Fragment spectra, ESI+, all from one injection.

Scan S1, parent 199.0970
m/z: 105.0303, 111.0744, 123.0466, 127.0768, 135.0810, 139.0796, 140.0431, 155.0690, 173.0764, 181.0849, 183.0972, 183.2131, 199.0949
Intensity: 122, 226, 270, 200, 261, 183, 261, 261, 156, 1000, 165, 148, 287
Ion formula probably C10H15O4+. Retention 1.3 min.
Annotated peaks: 199.0949: C10H15O4+ precursor | 181.0849: C10H13O3+ loss of H2O | 155.0690: C8H11O3+ loss of C2H4O | 135.0810: C9H11O+ loss of CH2O2 + H2O | 127.0768: C7H11O2+ loss of C3H4O2

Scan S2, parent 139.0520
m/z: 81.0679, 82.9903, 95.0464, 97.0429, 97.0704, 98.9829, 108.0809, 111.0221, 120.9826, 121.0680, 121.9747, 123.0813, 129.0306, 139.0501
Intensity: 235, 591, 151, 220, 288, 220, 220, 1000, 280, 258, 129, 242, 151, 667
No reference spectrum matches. Tentative formulas, best first: C4H12O3P+ 0.12. Mass differences fit C2H4 to 111.0221, C4H8 to 82.9903. Retention 2.1 min.

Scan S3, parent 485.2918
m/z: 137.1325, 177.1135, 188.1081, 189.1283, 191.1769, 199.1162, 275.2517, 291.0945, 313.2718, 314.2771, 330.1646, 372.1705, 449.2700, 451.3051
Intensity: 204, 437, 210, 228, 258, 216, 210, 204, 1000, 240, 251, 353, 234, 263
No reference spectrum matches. No confident formula. Mass differences fit H2S to 451.3051, 2 H2O to 449.2700. Retention 6.2 min.

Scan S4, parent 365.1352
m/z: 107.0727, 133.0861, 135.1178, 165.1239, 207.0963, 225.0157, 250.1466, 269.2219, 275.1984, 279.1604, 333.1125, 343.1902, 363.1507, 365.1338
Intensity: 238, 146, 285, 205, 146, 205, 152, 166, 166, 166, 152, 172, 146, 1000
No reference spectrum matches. No confident formula. Mass differences fit CH4O to 333.1125. Fragments with one fitting formula: 135.1178 C10H15+. Retention 7.0 min.

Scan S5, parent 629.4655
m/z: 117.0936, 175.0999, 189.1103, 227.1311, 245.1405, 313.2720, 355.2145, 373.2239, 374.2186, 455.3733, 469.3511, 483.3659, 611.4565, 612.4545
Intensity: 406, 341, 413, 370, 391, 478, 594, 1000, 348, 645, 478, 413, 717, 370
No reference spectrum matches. Tentative formulas, best first: C36H61N4O5+ 0.08. Mass differences fit H2O to 611.4565. Retention 8.1 min.

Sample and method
Acquired on: maXis
Study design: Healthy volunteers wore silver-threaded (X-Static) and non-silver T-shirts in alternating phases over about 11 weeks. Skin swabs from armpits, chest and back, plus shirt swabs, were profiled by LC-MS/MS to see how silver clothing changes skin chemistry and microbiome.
Run type: blank
Method: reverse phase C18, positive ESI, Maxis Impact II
Title: Lululemon clothes study
